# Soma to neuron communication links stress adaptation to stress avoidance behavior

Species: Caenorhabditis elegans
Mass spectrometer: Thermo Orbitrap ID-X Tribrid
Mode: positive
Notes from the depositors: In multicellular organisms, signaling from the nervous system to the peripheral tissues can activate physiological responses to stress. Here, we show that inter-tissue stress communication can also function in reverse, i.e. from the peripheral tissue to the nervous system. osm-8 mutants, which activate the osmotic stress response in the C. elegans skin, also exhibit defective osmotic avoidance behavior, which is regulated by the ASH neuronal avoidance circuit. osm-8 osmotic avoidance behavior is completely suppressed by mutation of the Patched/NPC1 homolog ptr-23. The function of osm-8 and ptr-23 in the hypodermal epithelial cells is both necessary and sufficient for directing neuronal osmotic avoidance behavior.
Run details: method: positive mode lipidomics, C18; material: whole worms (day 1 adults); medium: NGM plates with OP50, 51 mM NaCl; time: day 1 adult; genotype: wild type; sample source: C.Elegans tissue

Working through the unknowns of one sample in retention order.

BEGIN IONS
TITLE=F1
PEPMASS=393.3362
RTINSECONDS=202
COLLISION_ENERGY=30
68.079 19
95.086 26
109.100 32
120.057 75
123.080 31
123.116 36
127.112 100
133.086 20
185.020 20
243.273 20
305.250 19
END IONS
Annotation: Main product ions: 127.112 C8H15O+, 123.116 C9H15+, 123.080 C8H11O+, 109.100 C8H13+. Tentative composition C25H45O3+. Estimated probability 0.68. The spectrum may be mixed.

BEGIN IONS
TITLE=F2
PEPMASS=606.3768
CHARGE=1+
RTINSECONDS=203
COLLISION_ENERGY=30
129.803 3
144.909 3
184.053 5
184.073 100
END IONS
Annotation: Tentative composition C30H57NO9P+. Estimated probability 0.65.

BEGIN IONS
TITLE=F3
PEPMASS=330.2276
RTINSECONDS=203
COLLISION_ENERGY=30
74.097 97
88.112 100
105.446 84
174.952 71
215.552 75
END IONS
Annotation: Fragment formulas: 88.112 C5H14N+, 74.097 C4H12N+. Tentative composition C17H32NO5+. Much of the strong signal is not assigned to this ion. The spectrum may be mixed.

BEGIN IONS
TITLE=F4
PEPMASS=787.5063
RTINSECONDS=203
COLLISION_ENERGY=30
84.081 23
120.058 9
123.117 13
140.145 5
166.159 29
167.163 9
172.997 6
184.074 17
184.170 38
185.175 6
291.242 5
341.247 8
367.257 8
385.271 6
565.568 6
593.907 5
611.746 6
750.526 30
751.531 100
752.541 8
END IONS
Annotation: Fragments with one fitting formula: 166.159 C11H20N+, 123.117 C9H15+, 84.081 C5H10N+.

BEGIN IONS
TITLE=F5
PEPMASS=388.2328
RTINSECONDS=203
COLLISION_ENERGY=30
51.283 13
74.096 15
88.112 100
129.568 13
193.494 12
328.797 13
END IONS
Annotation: Tentative composition C19H34NO7+. This scan alone may not settle the call. Estimated probability 0.82. The spectrum may be mixed.

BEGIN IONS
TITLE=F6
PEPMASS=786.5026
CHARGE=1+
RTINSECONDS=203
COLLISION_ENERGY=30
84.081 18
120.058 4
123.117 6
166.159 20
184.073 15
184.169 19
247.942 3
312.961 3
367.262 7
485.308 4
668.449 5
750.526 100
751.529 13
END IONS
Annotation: Neutral losses: HCl to 750.526. Fragments with one fitting formula: 166.159 C11H20N+, 123.117 C9H15+, 84.081 C5H10N+.

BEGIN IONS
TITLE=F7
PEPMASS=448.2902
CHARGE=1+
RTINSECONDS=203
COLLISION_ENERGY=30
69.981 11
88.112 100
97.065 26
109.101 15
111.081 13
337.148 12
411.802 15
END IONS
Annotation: Tentative formulas, best first: C22H42NO8+ (57% of fragment height). If C22H42NO8+: main product ions: 109.101 C8H13+, 97.065 C6H9O+.

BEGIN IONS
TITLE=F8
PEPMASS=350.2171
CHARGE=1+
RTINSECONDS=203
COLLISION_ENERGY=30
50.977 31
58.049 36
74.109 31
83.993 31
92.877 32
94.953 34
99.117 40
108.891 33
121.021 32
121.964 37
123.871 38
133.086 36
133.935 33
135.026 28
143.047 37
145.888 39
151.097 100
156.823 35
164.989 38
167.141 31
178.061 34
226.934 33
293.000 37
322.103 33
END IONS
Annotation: Ion formula C16H32NO7+; adduct and structure open. This scan alone may not settle the call. Much of the strong signal is not assigned to this ion.

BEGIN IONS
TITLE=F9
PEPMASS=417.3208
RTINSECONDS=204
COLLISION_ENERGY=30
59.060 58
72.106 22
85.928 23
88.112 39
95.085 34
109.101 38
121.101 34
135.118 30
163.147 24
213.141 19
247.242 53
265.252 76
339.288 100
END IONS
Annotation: Fragment formulas: 265.252 C18H33O+, 109.101 C8H13+, 95.085 C7H11+. Tentative composition C23H45O6+.

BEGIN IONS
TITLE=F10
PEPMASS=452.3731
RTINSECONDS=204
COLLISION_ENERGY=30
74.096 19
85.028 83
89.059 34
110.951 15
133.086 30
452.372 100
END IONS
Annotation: Fragments with one fitting formula: 133.086 C6H13O3+, 89.059 C4H9O2+, 85.028 C4H5O2+, 74.096 C4H12N+. The spectrum may be mixed.

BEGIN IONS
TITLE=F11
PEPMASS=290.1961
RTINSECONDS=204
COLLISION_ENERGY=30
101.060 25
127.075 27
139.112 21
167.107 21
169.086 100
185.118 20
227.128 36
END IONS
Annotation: Peaks explained: 227.128 C12H19O4+, 127.075 C7H11O2+. C14H28NO5+; most likely C14H24O5 as [M+NH4]+. No structure assigned. The spectrum may be mixed.

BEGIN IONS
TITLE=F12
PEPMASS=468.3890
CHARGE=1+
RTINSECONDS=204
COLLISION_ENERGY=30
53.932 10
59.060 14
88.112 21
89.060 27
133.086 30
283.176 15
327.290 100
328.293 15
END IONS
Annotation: Ion formula C24H54NO7+; adduct and structure open. Much of the strong signal is not assigned to this ion. The spectrum may be mixed.

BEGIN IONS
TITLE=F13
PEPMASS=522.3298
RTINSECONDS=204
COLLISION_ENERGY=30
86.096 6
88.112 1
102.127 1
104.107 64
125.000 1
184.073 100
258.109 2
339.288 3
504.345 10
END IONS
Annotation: Fragments with one fitting formula: 104.107 C5H14NO+, 86.096 C5H12N+. The spectrum may be mixed.

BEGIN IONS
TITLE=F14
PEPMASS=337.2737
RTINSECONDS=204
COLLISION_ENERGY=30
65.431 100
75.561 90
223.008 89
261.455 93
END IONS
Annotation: Tentative composition C21H37O3+. This scan alone may not settle the call. Much of the strong signal is not assigned to this ion. The spectrum may be mixed.

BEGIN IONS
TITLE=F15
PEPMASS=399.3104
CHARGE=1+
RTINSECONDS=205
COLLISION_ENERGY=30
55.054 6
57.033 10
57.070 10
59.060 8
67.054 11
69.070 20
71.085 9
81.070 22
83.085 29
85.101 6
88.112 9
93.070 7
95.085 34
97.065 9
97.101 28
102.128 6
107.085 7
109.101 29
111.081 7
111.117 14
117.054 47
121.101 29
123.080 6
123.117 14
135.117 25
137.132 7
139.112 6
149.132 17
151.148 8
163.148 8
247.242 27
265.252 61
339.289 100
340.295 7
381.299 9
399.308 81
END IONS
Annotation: Neutral losses: C2H4O2 to 339.289. Main product ions: 339.289 C21H39O3+, 265.252 C18H33O+. Tentative composition C23H43O5+.

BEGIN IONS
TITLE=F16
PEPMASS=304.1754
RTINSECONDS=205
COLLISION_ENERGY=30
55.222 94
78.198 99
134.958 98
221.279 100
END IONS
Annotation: Tentative composition C14H26NO6+. This scan alone may not settle the call. Much of the strong signal is not assigned to this ion.
